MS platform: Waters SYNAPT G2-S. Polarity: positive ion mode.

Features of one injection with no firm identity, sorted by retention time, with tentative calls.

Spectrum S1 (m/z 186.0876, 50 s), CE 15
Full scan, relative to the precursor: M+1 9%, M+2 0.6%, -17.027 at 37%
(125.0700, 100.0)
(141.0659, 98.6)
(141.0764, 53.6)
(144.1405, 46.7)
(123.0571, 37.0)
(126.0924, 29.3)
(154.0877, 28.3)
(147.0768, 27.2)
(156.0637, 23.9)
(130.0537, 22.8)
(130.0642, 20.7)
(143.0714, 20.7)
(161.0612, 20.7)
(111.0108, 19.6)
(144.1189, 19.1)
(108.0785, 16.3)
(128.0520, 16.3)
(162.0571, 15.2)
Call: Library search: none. No confident formula. Neutral losses: CH3NO to 141.0659.

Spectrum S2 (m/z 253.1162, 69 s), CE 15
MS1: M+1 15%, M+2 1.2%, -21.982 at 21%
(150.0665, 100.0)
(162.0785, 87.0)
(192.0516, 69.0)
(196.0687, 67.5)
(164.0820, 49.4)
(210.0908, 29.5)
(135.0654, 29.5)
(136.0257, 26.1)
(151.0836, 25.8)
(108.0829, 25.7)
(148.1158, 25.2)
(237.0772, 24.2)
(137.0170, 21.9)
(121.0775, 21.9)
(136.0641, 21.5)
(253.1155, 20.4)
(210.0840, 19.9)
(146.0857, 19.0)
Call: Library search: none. Formula candidates: C12H17N2O4+ (score 0.08, explains 52%).

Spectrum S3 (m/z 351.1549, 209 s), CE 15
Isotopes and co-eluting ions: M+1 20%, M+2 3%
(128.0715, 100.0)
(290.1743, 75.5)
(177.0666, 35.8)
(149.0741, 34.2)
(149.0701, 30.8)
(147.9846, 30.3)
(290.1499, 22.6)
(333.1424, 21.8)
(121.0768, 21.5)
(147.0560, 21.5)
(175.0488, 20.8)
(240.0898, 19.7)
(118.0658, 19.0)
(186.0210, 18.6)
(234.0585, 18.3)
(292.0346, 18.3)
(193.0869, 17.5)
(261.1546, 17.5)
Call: Tentative composition C17H23N2O6+. This scan alone may not settle the call.
Fragment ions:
118.0658 C8H8N+
121.0768 C7H9N2+
128.0715 C6H10NO2+
147.0560 C8H7N2O+
149.0701 C8H9N2O+
175.0488 C9H7N2O2+
177.0666 C9H9N2O2+
193.0869 C11H13O3+
333.1424 C17H21N2O5+

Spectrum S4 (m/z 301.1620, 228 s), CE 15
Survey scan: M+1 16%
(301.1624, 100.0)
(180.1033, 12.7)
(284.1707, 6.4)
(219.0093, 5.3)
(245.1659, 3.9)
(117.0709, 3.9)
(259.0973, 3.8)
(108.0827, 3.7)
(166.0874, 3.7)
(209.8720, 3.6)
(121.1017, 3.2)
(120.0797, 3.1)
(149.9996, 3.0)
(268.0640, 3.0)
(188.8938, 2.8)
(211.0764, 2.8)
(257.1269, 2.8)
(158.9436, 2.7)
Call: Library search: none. No confident formula. Small ions: 121.1017 C9H13+, 117.0709 C9H9+.

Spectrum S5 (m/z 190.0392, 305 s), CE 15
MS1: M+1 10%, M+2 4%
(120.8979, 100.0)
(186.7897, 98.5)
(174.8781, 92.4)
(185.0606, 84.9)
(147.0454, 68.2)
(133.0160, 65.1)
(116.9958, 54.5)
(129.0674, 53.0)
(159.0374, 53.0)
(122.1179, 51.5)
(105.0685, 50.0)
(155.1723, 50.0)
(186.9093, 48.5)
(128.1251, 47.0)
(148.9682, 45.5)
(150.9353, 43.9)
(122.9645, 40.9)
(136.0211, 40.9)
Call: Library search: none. No confident formula.

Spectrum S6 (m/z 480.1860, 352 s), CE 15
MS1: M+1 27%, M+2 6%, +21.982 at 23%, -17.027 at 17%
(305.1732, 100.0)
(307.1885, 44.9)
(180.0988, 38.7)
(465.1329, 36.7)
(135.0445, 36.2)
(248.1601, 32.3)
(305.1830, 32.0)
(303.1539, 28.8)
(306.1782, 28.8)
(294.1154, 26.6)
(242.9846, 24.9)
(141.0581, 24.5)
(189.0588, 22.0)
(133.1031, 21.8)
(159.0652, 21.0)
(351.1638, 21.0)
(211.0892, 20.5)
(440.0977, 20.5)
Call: C23H30NO10+; most likely C23H29NO10 as [M+H]+. No structure assigned. This scan alone may not settle the call.
Fragment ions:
135.0445 C8H7O2+
159.0652 C7H11O4+
305.1732 C18H25O4+
307.1885 C18H27O4+

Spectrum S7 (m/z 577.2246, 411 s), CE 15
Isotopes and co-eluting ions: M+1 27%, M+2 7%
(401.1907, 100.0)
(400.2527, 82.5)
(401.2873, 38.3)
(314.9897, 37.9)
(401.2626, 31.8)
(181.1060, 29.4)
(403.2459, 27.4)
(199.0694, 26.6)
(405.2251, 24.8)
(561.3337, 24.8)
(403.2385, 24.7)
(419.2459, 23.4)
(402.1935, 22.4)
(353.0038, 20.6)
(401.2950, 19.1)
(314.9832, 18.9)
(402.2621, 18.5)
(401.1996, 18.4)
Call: Tentative composition C27H38NaO12+. This scan alone may not settle the call.

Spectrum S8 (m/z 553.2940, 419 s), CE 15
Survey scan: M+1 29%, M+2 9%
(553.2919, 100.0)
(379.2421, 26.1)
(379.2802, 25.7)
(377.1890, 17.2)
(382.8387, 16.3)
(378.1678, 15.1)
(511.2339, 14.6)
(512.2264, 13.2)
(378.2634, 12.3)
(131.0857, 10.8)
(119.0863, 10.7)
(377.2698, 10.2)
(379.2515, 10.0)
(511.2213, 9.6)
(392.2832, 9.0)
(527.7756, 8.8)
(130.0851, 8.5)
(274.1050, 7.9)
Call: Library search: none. No confident formula. Small ions: 131.0857 C10H11+, 119.0863 C9H11+.

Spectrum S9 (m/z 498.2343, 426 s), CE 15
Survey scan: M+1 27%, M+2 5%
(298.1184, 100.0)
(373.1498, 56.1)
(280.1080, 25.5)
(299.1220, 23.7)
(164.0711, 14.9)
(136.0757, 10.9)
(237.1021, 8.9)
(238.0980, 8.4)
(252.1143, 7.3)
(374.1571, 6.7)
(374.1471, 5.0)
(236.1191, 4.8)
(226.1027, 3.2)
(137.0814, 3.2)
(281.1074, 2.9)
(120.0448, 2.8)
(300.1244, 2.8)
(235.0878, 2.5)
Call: Tentative composition C25H32N5O6+.
Fragment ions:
136.0757 C8H10NO+
164.0711 C9H10NO2+
236.1191 C15H14N3+
237.1021 C15H13N2O+
238.0980 C14H12N3O+
252.1143 C15H14N3O+
280.1080 C16H14N3O2+
298.1184 C16H16N3O3+
373.1498 C18H21N4O5+
374.1571 C20H24NO6+

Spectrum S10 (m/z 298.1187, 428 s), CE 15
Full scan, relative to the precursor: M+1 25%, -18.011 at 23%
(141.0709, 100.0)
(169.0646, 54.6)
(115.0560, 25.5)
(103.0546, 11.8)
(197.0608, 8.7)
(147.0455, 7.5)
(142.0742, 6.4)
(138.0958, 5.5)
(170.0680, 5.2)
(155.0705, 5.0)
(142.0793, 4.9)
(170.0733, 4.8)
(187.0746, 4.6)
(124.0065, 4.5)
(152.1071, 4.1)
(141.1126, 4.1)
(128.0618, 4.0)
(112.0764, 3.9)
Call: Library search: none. No confident formula. Small ions: 141.0709 C11H9+, 103.0546 C8H7+.

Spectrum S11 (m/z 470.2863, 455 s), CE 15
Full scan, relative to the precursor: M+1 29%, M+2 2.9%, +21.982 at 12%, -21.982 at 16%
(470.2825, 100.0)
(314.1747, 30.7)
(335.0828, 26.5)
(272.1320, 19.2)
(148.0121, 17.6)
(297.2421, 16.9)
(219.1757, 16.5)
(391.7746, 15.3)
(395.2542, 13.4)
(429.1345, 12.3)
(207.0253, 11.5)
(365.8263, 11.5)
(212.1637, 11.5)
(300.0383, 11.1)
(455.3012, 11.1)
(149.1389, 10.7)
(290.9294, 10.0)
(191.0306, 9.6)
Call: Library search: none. No confident formula. Neutral losses: C2H5NO2 to 395.2542. Small ions: 149.1389 C5H17N4O+.

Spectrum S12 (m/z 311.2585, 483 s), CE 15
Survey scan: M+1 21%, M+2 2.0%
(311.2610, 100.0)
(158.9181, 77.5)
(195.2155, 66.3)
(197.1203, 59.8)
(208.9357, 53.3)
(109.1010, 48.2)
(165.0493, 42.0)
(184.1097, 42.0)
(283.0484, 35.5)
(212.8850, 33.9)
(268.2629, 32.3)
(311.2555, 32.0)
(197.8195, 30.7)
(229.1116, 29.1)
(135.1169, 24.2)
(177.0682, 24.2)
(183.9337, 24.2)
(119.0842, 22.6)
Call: Tentative composition C19H35O3+. This spectrum alone may not be enough to confirm it. Much of the strong signal is not assigned to this ion.

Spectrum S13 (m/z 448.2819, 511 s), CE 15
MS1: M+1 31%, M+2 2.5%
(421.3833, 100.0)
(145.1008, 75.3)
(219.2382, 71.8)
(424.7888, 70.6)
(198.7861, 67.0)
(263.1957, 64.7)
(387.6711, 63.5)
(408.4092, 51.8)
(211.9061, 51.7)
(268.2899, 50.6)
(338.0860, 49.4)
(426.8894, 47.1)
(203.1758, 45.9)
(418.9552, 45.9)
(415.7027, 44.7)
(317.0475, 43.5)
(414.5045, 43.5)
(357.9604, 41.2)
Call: Tentative composition C22H43NO6P+. This ion alone may not settle the call. Much of the strong signal is not assigned to this ion.

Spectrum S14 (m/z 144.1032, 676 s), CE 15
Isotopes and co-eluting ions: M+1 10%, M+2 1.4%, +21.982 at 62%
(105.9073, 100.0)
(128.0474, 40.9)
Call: Tentative composition C7H14NO2+. This scan alone may not settle the call.

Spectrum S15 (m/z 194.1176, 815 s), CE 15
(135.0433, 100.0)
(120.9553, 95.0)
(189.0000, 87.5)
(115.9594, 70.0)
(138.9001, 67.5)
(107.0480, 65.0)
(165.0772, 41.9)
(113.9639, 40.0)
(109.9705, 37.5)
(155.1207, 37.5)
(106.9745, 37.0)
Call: Tentative composition C11H16NO2+. Much of the strong signal is not assigned to this ion. The spectrum may be mixed.
